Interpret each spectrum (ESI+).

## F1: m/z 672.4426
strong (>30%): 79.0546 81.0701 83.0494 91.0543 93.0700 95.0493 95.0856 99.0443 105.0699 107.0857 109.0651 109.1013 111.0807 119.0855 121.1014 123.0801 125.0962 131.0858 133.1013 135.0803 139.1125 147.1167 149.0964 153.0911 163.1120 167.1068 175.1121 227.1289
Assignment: Low-mass fragments fit 163.1120 C11H15O+, 147.1167 C11H15+, 139.1125 C9H15O+, 131.0858 C10H11+, 119.0855 C9H11+, 111.0807 C7H11O+, 109.1013 C8H13+, 109.0651 C7H9O+, 107.0857 C8H11+, 105.0699 C8H9+, 99.0443 C5H7O2+, 95.0856 C7H11+, 95.0493 C6H7O+, 93.0700 C7H9+, 91.0543 C7H7+, 83.0494 C5H7O+, 81.0701 C6H9+, 79.0546 C6H7+. Candidate ion formulas, none certain: C46H58NO3+, score 0.30; C34H62N3O10+, score 0.21. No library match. Retention time: 5.9 min.

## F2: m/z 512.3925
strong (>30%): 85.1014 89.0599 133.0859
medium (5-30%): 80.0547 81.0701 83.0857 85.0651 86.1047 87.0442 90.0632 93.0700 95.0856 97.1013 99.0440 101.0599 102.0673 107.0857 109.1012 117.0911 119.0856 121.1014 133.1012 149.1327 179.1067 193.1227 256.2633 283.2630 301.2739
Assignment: Low-mass fragments fit 149.1327 C11H17+, 119.0856 C9H11+, 117.0911 C6H13O2+, 109.1012 C8H13+, 107.0857 C8H11+, 101.0599 C5H9O2+, 97.1013 C7H13+, 95.0856 C7H11+, 93.0700 C7H9+, 89.0599 C4H9O2+, 87.0442 C4H7O2+, 85.1014 C6H13+, 85.0651 C5H9O+, 83.0857 C6H11+, 81.0701 C6H9+. No formula scored well. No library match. Retention time: 7.4 min.

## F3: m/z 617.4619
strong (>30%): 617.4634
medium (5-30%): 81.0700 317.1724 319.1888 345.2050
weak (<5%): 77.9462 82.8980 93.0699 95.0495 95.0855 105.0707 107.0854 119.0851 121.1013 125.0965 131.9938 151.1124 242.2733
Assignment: Best ion formula, uncertain: C32H66NaO9+. Another ion of the same compound would help confirm this. Estimated probability 0.73. Retention time: 7.6 min.
Peaks:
- 81.0700 C6H9+
- 93.0699 C7H9+
- 95.0495 C6H7O+
- 95.0855 C7H11+
- 105.0707 C8H9+
- 107.0854 C8H11+
- 119.0851 C9H11+
- 151.1124 C10H15O+
- 617.4634 C32H66NaO9+ (precursor)

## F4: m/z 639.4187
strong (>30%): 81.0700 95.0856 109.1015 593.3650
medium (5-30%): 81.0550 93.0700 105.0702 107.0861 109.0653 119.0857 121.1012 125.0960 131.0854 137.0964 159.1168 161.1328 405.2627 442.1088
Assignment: Low-mass fragments fit 161.1328 C12H17+, 159.1168 C12H15+, 137.0964 C9H13O+, 131.0854 C10H11+, 119.0857 C9H11+, 109.1015 C8H13+, 109.0653 C7H9O+, 107.0861 C8H11+, 105.0702 C8H9+, 95.0856 C7H11+, 93.0700 C7H9+, 81.0700 C6H9+. No formula scored well. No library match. Retention time: 7.6 min.

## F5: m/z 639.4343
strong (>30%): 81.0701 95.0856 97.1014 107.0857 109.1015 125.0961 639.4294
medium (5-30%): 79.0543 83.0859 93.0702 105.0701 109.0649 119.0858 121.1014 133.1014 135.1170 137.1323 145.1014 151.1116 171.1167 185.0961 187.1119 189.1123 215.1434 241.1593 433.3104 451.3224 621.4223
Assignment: Mass differences fit H2O to 621.4223. Low-mass fragments fit 171.1167 C13H15+, 145.1014 C11H13+, 137.1323 C10H17+, 135.1170 C10H15+, 119.0858 C9H11+, 109.1015 C8H13+, 109.0649 C7H9O+, 107.0857 C8H11+, 105.0701 C8H9+, 97.1014 C7H13+, 95.0856 C7H11+, 93.0702 C7H9+, 83.0859 C6H11+, 81.0701 C6H9+, 79.0543 C6H7+. Candidate ion formulas, none certain: C32H63O12+, score 0.44; C33H59N4O8+, score 0.29; C43H60O2P+, score 0.18. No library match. Retention time: 6.6 min.

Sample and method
Study organism: Homo sapiens
Instrument: Q Exactive
Extract: ethanol
Setting: house
Material: surface swab
Study: Homechem LCMS data
